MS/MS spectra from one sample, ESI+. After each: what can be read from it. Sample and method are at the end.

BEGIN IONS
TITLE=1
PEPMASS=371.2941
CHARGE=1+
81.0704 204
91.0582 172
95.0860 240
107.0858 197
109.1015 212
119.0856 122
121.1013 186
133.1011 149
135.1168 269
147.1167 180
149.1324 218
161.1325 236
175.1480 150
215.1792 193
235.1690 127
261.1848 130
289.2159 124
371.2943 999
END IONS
Likely Methyl Deoxycholate, COC(=O)CCC(C)C1CCC2C3CCC4CC(O)CCC4(C)C3CC(O)C12C or a close isomer (C25H42O4, [M+H-2H2O]+). Observed at 6.8 min.
Possible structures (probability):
- Methyl Deoxycholate, COC(=O)CCC(C)C1CCC2C3CCC4CC(O)CCC4(C)C3CC(O)C12C as [M+H-2H2O]+ 0.24
- COC(=O)CCC(C)C1CCC2C3C(O)CC4CC(O)CCC4(C)C3CCC12C as [M+H-2H2O]+ 0.06
- COC(=O)CCC(C)C1CCC2C3CCC4C=CCCC4(C)C3CC(O)C12C as [M+H-H2O]+ 0.05
- COC(=O)CCC(C)C1CCC2C3CCC4CC(O)CCC4(C)C3C(O)CC12C as [M+H-2H2O]+ 0.05
- CC(CCC(=O)O)C1(C)CCC2C3C(O)CC4CC(O)CCC4(C)C3CCC21C as [M+H-2H2O]+ 0.03
- other 0.57
Peak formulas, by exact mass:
- 371.2943 C25H39O2+ (precursor)
- 289.2159 C19H29O2+ (C6H10 lost)
- 261.1848 C17H25O2+
- 235.1690 C15H23O2+
- 215.1792 C16H23+
- 175.1480 C13H19+
- 161.1325 C12H17+
- 149.1324 C11H17+
- 147.1167 C11H15+
- 135.1168 C10H15+
- 133.1011 C10H13+
- 121.1013 C9H13+
- 119.0856 C9H11+
- 109.1015 C8H13+
- 107.0858 C8H11+
- 95.0860 C7H11+
- 81.0704 C6H9+

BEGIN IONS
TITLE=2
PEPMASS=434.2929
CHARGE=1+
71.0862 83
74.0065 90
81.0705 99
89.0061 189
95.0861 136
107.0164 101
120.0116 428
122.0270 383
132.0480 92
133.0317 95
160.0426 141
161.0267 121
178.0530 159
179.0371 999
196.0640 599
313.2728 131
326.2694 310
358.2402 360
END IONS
[M+H]+ of C22H43NO5S; a weak lead is CCCCCCCCCCCCCCCC(=O)NC(CSCC(O)CO)C(=O)O or something close to it. Observed at 6.8 min.
Possible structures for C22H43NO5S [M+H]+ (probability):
- CCCCCCCCCCCCCCCC(=O)NC(CSCC(O)CO)C(=O)O 0.51
- CCCCCCCCCCCCCCCC(=O)NC(CSC(CO)CO)C(=O)O 0.09
- other 0.40
Peak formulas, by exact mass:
- 326.2694 C19H36NO3+
- 196.0640 C6H14NO4S+
- 179.0371 C6H11O4S+
- 178.0530 C6H12NO3S+
- 161.0267 C6H9O3S+
- 160.0426 C6H10NO2S+
- 133.0317 C5H9O2S+
- 132.0480 C5H10NOS+
- 122.0270 C3H8NO2S+
- 120.0116 C3H6NO2S+
- 107.0164 C3H7O2S+
- 95.0861 C7H11+
- 89.0061 C3H5OS+
- 81.0705 C6H9+
- 74.0065 C2H4NS+
- 71.0862 C5H11+

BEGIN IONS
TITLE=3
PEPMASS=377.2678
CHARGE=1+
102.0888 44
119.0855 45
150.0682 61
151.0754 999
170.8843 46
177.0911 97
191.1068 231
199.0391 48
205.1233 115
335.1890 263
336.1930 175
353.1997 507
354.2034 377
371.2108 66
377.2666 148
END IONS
Tentatively 9'-Carboxy-gamma-chromanol, Cc1c(O)cc2c(c1C)OC(C)(CCCC(C)CCCC(C)C(=O)O)CC2 (C23H36O4, [M+H]+). This scan alone may not settle the call. Observed at 6.8 min.
Possible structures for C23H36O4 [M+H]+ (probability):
- 9'-Carboxy-gamma-chromanol, Cc1c(O)cc2c(c1C)OC(C)(CCCC(C)CCCC(C)C(=O)O)CC2 0.64
- other 0.36
Peak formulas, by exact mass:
- 377.2666 C23H37O4+ (precursor)
- 205.1233 C13H17O2+
- 191.1068 C12H15O2+
- 177.0911 C11H13O2+
- 151.0754 C9H11O2+
- 119.0855 C9H11+

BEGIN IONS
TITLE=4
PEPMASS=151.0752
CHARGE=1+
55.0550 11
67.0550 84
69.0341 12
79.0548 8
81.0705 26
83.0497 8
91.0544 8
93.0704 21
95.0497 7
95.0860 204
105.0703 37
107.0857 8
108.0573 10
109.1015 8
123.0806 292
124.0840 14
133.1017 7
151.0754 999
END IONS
Ion C9H11O2+, likely [M+H]+ of C9H10O2; structure open. Observed at 6.8 min.
Possible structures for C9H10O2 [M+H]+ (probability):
- 2-Ethyl-4-(2-furanyl)-2-propenal, CCC(C=O)=Cc1ccco1 0.12
- 2-methyl-3-(3-methylfuran-2-yl)prop-2-enal, CC(C=O)=Cc1occc1C 0.06
- other 0.82
Peak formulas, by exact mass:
- 151.0754 C9H11O2+ (precursor)
- 123.0806 C8H11O+ (CO lost)
- 105.0703 C8H9+ (CH2O2 lost)
- 95.0860 C7H11+ (C2O2 lost)
- 93.0704 C7H9+ (C2H2O2 lost)
- 81.0705 C6H9+ (C3H2O2 lost)
- 67.0550 C5H7+ (C4H4O2 lost)

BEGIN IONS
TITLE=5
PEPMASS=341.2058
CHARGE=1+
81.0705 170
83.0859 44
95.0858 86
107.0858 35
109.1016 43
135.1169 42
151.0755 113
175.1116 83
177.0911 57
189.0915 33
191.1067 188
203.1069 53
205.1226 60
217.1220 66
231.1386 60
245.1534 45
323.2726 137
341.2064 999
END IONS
Low-mass fragments fit 151.0755 C9H11O2+, 135.1169 C10H15+, 109.1016 C8H13+, 107.0858 C8H11+, 95.0858 C7H11+, 83.0859 C6H11+, 81.0705 C6H9+. No confident formula. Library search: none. Observed at 6.8 min.

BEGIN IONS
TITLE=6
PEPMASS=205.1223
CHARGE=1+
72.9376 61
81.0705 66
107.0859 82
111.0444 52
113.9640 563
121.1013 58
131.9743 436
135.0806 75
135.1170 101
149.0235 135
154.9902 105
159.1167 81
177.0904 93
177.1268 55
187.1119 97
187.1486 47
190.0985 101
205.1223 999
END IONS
Likely inorganic or metal-containing ion. Observed at 6.8 min.

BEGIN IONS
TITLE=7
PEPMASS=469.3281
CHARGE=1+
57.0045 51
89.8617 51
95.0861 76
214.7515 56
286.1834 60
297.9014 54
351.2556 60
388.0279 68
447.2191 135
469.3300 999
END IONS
Ion formula probably C28H46NaO4+. This ion alone may not settle the call. Observed at 6.9 min.

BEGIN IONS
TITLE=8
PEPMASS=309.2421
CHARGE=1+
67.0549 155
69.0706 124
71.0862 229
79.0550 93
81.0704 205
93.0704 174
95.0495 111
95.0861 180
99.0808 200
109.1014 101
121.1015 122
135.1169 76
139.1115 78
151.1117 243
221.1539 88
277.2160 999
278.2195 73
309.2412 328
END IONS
Likely the lipid FA 18:3;O methyl ester (C19H32O3, [M+H]+). Observed at 6.9 min.
Peak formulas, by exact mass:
- 309.2412 C19H33O3+ (precursor)
- 277.2160 C18H29O2+ (CH4O lost)
- 221.1539 C14H21O2+ (C5H12O lost)
- 151.1117 C10H15O+
- 139.1115 C9H15O+
- 135.1169 C10H15+
- 121.1015 C9H13+
- 109.1014 C8H13+
- 99.0808 C6H11O+
- 95.0861 C7H11+
- 95.0495 C6H7O+
- 93.0704 C7H9+
- 81.0704 C6H9+
- 79.0550 C6H7+
- 71.0862 C5H11+
- 69.0706 C5H9+
- 67.0549 C5H7+

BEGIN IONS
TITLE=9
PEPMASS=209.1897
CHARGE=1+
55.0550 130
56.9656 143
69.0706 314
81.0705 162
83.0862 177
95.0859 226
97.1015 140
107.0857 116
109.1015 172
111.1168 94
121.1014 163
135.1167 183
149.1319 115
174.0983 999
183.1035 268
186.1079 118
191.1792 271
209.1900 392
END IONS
The ion is C14H25O+. Observed at 6.9 min.
Peak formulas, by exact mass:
- 209.1900 C14H25O+ (precursor)
- 191.1792 C14H23+ (H2O lost)
- 149.1319 C11H17+ (C3H8O lost)
- 135.1167 C10H15+ (C4H10O lost)
- 121.1014 C9H13+ (C5H12O lost)
- 111.1168 C8H15+ (C6H10O lost)
- 109.1015 C8H13+
- 107.0857 C8H11+
- 97.1015 C7H13+
- 95.0859 C7H11+
- 83.0862 C6H11+
- 81.0705 C6H9+
- 69.0706 C5H9+
- 55.0550 C4H7+

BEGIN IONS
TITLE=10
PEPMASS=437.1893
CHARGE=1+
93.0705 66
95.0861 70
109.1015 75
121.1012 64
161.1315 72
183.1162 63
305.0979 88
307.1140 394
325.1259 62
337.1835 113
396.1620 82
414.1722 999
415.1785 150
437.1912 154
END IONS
Low-mass fragments fit 121.1012 C9H13+, 109.1015 C8H13+, 95.0861 C7H11+. No confident formula. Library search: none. Observed at 7.0 min.

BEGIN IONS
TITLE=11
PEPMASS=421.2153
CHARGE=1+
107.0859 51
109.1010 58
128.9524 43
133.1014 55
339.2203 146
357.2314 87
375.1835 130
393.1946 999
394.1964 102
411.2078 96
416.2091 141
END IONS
Low-mass fragments fit 133.1014 C10H13+, 109.1010 C8H13+, 107.0859 C8H11+. No confident formula. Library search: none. Observed at 7.0 min.

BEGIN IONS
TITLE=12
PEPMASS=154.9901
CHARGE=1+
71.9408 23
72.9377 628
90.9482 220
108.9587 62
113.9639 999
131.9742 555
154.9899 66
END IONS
Likely inorganic or metal-containing ion. Observed at 7.0 min.

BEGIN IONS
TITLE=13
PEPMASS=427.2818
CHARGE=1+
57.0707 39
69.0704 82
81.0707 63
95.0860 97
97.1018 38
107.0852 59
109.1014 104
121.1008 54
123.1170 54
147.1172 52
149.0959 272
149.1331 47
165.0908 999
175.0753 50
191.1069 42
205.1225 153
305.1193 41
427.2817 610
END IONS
Low-mass fragments fit 149.0959 C10H13O+, 147.1172 C11H15+, 123.1170 C9H15+, 121.1008 C9H13+, 109.1014 C8H13+, 107.0852 C8H11+, 95.0860 C7H11+, 69.0704 C5H9+. Formula candidates: C20H44O7P+, score 0.35; C25H40NaO4+, score 0.13. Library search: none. Observed at 7.1 min.

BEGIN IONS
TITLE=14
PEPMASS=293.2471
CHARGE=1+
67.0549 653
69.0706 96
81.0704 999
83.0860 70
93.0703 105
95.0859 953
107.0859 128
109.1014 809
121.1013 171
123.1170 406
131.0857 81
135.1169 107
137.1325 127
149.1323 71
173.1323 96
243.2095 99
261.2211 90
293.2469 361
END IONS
Tentatively the lipid FA 18:3 methyl ester (C19H32O2, [M+H]+). Observed at 7.1 min.
Peak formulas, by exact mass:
- 293.2469 C19H33O2+ (precursor)
- 261.2211 C18H29O+ (CH4O lost)
- 149.1323 C11H17+
- 137.1325 C10H17+
- 135.1169 C10H15+
- 131.0857 C10H11+
- 123.1170 C9H15+
- 121.1013 C9H13+
- 109.1014 C8H13+
- 107.0859 C8H11+
- 95.0859 C7H11+
- 93.0703 C7H9+
- 83.0860 C6H11+
- 81.0704 C6H9+
- 69.0706 C5H9+
- 67.0549 C5H7+

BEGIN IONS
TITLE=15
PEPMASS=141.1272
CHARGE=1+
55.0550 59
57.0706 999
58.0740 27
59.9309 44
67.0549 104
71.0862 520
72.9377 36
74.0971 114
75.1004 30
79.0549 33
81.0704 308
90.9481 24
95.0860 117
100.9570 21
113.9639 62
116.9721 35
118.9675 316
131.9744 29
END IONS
The ion is C9H17O+. Observed at 7.1 min.
Possible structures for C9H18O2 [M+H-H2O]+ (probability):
- Perlargonic acid, CCCCCCCCC(=O)O 0.30
- other 0.70
Peak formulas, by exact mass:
- 95.0860 C7H11+ (C2H6O lost)
- 81.0704 C6H9+ (C3H8O lost)
- 71.0862 C5H11+ (C4H6O lost)
- 67.0549 C5H7+ (C4H10O lost)
- 57.0706 C4H9+ (C5H8O lost)
- 55.0550 C4H7+ (C5H10O lost)

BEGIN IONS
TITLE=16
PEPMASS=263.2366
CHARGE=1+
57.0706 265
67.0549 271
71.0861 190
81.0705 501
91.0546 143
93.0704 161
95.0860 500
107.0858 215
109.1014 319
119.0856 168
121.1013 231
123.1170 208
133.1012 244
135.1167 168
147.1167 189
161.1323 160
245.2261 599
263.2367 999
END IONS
The ion is C18H31O+. Likely class: Fatty Acyls. Observed at 7.2 min.
Peak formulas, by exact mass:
- 263.2367 C18H31O+ (precursor)
- 245.2261 C18H29+ (H2O lost)
- 161.1323 C12H17+
- 147.1167 C11H15+
- 135.1167 C10H15+
- 133.1012 C10H13+
- 123.1170 C9H15+
- 121.1013 C9H13+
- 119.0856 C9H11+
- 109.1014 C8H13+
- 107.0858 C8H11+
- 95.0860 C7H11+
- 93.0704 C7H9+
- 91.0546 C7H7+
- 81.0705 C6H9+
- 71.0861 C5H11+
- 67.0549 C5H7+
- 57.0706 C4H9+

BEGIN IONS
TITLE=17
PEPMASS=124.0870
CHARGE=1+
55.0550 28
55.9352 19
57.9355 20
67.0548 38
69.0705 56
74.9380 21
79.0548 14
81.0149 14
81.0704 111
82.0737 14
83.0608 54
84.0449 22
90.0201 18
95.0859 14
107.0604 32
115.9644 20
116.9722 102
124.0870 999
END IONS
The ion is C6H10N3+. Observed at 7.2 min.

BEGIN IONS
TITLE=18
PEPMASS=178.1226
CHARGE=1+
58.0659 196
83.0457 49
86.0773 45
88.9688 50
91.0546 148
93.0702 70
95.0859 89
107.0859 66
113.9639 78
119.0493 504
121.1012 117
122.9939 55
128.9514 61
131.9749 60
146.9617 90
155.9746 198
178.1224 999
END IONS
Ion C11H16NO+, likely [M]+ of C11H16NO; structure open. Observed at 7.2 min.
Possible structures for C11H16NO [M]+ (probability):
- (2-formylphenyl)methyl-trimethylazanium, C[N+](C)(C)Cc1ccccc1C=O 0.35
- trimethyl(phenacyl)azanium, C[N+](C)(C)CC(=O)c1ccccc1 0.14
- (3-formylphenyl)methyl-trimethylazanium, C[N+](C)(C)Cc1cccc(C=O)c1 0.12
- (4-formylphenyl)methyl-trimethylazanium, C[N+](C)(C)Cc1ccc(C=O)cc1 0.10
- other 0.29
Peak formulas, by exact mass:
- 178.1224 C11H16NO+ (precursor)
- 121.1012 C9H13+ (C2H3NO lost)
- 119.0493 C8H7O+ (C3H9N lost)
- 107.0859 C8H11+ (C3H5NO lost)
- 95.0859 C7H11+ (C4H5NO lost)
- 93.0702 C7H9+ (C4H7NO lost)
- 91.0546 C7H7+ (C4H9NO lost)
- 58.0659 C3H8N+

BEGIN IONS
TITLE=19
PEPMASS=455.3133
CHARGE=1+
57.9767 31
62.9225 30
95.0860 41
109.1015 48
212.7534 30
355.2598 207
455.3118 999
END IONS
Ion formula probably C27H44NaO4+. This scan alone may not settle the call. Observed at 7.3 min.

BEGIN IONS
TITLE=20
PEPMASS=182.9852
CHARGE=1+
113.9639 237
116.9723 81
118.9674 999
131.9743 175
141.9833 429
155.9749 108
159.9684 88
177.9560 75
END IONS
Likely inorganic or metal-containing ion. Observed at 7.3 min.

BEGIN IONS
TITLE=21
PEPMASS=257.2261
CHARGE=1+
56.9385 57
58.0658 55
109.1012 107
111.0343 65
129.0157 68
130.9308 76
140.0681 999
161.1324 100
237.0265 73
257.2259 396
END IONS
The ion is C19H29+. This scan alone may not settle the call. Some main peaks are unassigned, so the spectrum may be mixed. Observed at 7.3 min.

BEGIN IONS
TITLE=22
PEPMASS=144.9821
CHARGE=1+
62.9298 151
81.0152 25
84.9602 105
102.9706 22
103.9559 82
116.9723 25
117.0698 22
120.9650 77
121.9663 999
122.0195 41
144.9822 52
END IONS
Likely inorganic or metal-containing ion. Observed at 7.3 min.

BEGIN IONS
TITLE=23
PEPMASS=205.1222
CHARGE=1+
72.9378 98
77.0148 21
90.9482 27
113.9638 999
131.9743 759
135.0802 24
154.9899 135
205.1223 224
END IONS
Likely inorganic or metal-containing ion. Observed at 7.4 min.

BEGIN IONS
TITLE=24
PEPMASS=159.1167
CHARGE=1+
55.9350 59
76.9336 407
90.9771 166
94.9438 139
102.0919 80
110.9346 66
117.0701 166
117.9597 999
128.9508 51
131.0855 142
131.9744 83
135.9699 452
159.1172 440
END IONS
The ion is C12H15+. This scan alone may not settle the call. Some main peaks are unassigned, so the spectrum may be mixed. Observed at 7.4 min.

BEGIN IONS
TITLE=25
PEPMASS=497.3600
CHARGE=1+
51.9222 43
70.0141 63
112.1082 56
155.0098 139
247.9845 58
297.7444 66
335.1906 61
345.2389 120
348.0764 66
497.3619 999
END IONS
The ion is C30H50NaO4+. This scan alone may not settle the call. Observed at 7.4 min.

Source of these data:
Sample origin: Rattus norvegicus
Instrument: Q Exactive
Strain: Sprague Dawley
Method: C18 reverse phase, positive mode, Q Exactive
Treatment: prebiotic diet (GOS and polydextrose)
Latitude and longitude as deposited: 42.06 N, 87.67 W
Extract: methanol-water methanol-water (1:1)
Material: feces
Time: time point 2
Study: ONR Primary - Stool and Plasma
Keywords: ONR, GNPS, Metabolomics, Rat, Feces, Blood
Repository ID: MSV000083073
